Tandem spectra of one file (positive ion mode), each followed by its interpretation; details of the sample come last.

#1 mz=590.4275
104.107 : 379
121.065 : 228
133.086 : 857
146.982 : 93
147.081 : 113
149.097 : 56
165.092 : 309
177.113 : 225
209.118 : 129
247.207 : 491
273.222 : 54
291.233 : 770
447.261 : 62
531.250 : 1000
Ion formula C31H60NO9+; adduct and structure open. Estimated probability 0.98. It comes off at 395 s.
Annotated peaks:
447.261 C22H39O9+
291.233 C19H31O2+
273.222 C19H29O+
247.207 C17H27O+
209.118 C12H17O3+
165.092 C10H13O2+
149.097 C10H13O+
147.081 C10H11O+
121.065 C8H9O+

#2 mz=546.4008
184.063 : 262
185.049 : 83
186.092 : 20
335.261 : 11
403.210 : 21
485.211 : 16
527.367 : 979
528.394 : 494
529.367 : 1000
Ion formula C29H56NO8+; adduct and structure open. A better scan would help confirm this. It comes off at 402 s.

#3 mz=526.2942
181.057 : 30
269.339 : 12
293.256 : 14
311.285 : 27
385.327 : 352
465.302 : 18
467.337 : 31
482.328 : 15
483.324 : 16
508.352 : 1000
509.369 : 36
Ion formula probably C30H36N7O2+. A better scan would help confirm this. Much of the strong signal is not assigned to this ion. It comes off at 405 s.

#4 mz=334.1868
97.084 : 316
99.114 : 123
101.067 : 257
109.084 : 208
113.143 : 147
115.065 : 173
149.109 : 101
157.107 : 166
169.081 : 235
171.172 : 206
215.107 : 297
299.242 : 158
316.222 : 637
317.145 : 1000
Ion formula C15H28NO7+; adduct and structure open. A better scan would help confirm this. It comes off at 407 s.

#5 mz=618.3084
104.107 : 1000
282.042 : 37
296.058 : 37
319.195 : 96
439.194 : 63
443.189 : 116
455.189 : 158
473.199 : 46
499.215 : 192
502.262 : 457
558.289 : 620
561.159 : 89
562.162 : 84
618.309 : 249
Mass differences fit C2H4O2 to 558.289. By mass alone: 104.107 C5H14NO+. Commonly read as 104.107 (choline), though other structures fit. Formula: undetermined. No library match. It comes off at 416 s.

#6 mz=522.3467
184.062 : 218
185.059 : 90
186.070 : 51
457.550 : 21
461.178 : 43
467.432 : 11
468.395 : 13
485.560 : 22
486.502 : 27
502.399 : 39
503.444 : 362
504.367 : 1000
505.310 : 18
Ion formula probably C26H51NO7P+. The selected precursor is its M+2 isotope peak. It comes off at 419 s.

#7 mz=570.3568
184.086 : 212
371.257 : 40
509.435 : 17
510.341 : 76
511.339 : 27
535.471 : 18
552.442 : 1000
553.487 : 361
Ion formula probably C30H53NO7P+. A better scan would help confirm this. Much of the strong signal is not assigned to this ion. It comes off at 420 s.

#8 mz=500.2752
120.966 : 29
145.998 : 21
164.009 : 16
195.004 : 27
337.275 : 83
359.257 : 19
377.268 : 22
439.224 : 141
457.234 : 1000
A weak lead: LPE 18:2, C23H44NO7P, [M+Na]+. Estimated probability 0.53. It comes off at 426 s.
Annotated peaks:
457.234 C21H39NaO7P+
439.224 C21H37NaO6P+
337.275 C21H37O3+

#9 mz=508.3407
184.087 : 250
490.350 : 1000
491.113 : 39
Ion formula probably C25H51NO7P+. A better scan would help confirm this. Much of the strong signal is not assigned to this ion. It comes off at 429 s.

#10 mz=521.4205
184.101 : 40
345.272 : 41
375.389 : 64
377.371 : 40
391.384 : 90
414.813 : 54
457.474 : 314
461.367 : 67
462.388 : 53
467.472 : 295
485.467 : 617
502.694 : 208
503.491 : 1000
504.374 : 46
Ion formula probably C32H57O5+. A better scan would help confirm this. Much of the strong signal is not assigned to this ion. It comes off at 434 s.

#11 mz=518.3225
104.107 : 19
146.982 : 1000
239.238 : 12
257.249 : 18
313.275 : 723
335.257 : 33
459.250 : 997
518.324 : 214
A weak lead: LPC 16:0, C24H50NO7P, [M+Na]+. Estimated probability 0.64. It comes off at 434 s.
Annotated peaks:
518.324 C24H50NNaO7P+ precursor
459.250 C21H41NaO7P+
313.275 C19H37O3+
146.982 C2H5NaO4P+

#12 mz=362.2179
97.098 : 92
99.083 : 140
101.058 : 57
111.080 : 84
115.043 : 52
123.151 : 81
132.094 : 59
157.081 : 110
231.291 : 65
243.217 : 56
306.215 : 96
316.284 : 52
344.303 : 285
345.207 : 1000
Ion formula probably C17H32NO7+. A better scan would help confirm this. Much of the strong signal is not assigned to this ion. It comes off at 439 s.

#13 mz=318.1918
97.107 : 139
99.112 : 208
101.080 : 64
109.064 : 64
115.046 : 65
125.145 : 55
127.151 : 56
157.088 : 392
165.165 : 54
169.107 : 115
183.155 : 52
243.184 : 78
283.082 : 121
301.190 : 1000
Ion formula C15H28NO6+; adduct and structure open. A better scan would help confirm this. Estimated probability 0.97. It comes off at 440 s.
Annotated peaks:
165.165 C12H21+
109.064 C7H9O+

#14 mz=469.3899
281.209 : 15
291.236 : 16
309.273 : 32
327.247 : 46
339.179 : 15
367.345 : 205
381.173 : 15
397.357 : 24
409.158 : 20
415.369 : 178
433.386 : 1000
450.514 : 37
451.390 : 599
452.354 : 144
Ion formula probably C28H53O5+. A better scan would help confirm this. It comes off at 442 s.

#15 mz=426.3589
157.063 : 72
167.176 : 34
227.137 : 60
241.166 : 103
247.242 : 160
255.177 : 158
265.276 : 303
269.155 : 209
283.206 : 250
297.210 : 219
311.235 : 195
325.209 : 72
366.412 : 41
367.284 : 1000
Ion formula probably C25H48NO4+. It comes off at 448 s.

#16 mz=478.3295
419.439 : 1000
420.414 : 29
Ion formula C24H49NO6P+; adduct and structure open. A better scan would help confirm this. It comes off at 451 s.

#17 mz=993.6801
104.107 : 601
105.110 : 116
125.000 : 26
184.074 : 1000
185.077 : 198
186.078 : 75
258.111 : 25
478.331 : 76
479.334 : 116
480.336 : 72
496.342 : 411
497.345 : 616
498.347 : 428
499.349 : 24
Ion formula probably C48H101N2O14P2+. The selected precursor is its M+2 isotope peak. Estimated probability 0.82. It comes off at 453 s.

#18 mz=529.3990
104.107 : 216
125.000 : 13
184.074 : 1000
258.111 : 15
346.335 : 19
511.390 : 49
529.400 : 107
Tentative formulas, best first: C25H58N2O7P+, score 0.71; C30H54N2NaO4+, score 0.12. Under C25H58N2O7P+: main product ions: 511.390 C25H56N2O6P+, 184.074 C5H15NO4P+, 104.107 C5H14NO+. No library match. It comes off at 458 s.

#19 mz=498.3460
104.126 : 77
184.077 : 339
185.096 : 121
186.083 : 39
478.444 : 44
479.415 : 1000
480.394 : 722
Ion formula probably C27H48NO7+. A better scan would help confirm this. Much of the strong signal is not assigned to this ion. It comes off at 460 s.

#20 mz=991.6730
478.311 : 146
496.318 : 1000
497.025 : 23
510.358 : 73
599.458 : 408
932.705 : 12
Ion formula C48H101N2O14P2+; adduct and structure open. A better scan would help confirm this. Estimated probability 0.93. It comes off at 460 s.
Annotated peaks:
599.458 C31H69O6P2+
496.318 C27H47NO5P+
478.311 C34H40NO+

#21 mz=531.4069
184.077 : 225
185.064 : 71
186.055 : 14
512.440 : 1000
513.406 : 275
Ion formula probably C33H55O5+. A better scan would help confirm this. Much of the strong signal is not assigned to this ion. It comes off at 462 s.

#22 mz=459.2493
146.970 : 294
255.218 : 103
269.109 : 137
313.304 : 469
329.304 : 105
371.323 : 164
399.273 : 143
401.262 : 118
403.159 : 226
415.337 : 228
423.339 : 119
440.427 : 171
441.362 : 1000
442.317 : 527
Ion formula probably C21H41NaO7P+. A better scan would help confirm this. It comes off at 463 s.

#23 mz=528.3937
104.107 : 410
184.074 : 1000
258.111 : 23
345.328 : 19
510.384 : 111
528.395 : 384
Mass differences fit H2O to 510.384. By mass alone: 104.107 C5H14NO+. Commonly read as 104.107 (choline), though other structures fit. Tentative formulas, best first: C28H55N3O4P+, score 0.11. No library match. It comes off at 464 s.

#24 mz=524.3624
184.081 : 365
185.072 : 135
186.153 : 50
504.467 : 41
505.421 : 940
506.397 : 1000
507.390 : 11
Ion formula C26H53NO7P+; adduct and structure open. The selected precursor is its M+2 isotope peak. It comes off at 465 s.

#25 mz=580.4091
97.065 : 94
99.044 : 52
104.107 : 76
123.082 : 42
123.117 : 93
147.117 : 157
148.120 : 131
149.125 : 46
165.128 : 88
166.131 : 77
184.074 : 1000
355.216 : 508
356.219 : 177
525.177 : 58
Ion formula probably C28H59N3O7P+. A better scan would help confirm this. Estimated probability 0.72. It comes off at 470 s.
Annotated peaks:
184.074 C5H15NO4P+
165.128 C11H17O+
147.117 C11H15+
123.117 C9H15+
104.107 C5H14NO+
99.044 C5H7O2+
97.065 C6H9O+

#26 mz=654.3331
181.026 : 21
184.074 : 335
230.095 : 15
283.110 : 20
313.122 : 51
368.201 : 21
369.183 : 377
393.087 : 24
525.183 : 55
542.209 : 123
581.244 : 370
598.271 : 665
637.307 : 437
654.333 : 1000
Ion formula probably C33H54NO8P2+. A better scan would help confirm this. Estimated probability 0.76. It comes off at 473 s.
Annotated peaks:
654.333 C33H54NO8P2+ precursor
637.307 C33H51O8P2+
598.271 C29H46NO8P2+
581.244 C29H43O8P2+
542.209 C25H38NO8P2+
525.183 C25H35O8P2+
369.183 C19H30O5P+
184.074 C5H15NO4P+

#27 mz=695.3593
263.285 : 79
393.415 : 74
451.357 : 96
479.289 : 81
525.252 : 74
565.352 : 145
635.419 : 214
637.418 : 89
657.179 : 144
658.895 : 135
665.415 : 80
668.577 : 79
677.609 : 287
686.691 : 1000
Ion formula probably C35H57N2O8P2+. Another ion of the same compound would help confirm this. Much of the strong signal is not assigned to this ion. It comes off at 475 s.

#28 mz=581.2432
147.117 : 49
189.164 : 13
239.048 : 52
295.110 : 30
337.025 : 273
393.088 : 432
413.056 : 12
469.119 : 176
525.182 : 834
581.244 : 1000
Mass differences fit C4H8 to 525.182. By mass alone: 147.117 C11H15+. Tentative formulas, best first: C29H43O8P2+, score 0.19; C23H42NaO15+, score 0.11. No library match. It comes off at 479 s.

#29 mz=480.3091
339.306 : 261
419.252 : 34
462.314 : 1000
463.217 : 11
Ion formula probably C23H47NO7P+. Much of the strong signal is not assigned to this ion. It comes off at 480 s.

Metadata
Species: Homo sapiens
Acquired on: LTQ Velos ETD
Material: blood plasma
Method: LC-MS/MS lipidomics positive mode
Clinical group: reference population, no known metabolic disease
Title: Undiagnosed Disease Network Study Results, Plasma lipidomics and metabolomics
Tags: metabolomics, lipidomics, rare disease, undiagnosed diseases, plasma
